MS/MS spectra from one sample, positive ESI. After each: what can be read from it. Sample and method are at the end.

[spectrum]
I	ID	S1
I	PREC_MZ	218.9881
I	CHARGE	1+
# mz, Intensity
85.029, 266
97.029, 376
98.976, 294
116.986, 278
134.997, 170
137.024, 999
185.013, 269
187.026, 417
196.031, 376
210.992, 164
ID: Likely inorganic or metal-containing ion. This scan alone may not settle the call. Estimated probability 0.78. Observed at 15.5 min.

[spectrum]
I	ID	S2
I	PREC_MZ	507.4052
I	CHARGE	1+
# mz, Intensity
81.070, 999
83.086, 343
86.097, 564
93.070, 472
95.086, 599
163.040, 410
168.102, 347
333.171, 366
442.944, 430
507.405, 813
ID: Fragments with one fitting formula: 95.086 C7H11+, 93.070 C7H9+, 86.097 C5H12N+, 83.086 C6H11+, 81.070 C6H9+. Often a marker: 86.097 (leucine or isoleucine immonium); isomers are possible. Observed at 15.5 min.

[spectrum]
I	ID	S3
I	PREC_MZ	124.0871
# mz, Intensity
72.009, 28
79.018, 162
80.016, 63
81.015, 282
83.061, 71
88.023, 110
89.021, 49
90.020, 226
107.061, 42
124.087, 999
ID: Likely formula C6H9N3 ([M+H]+, ion C6H10N3+). Observed at 15.5 min.

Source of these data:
Source given for the study: Solanum lycopersicum
MS platform: Q Exactive
Preparation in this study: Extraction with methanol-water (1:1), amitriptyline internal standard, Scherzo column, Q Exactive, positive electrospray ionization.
Sample: method: Scherzo column, positive ESI, Q Exactive; extract: methanol-water (1:1)
Data set: Tomato Endophyte Positive Mode
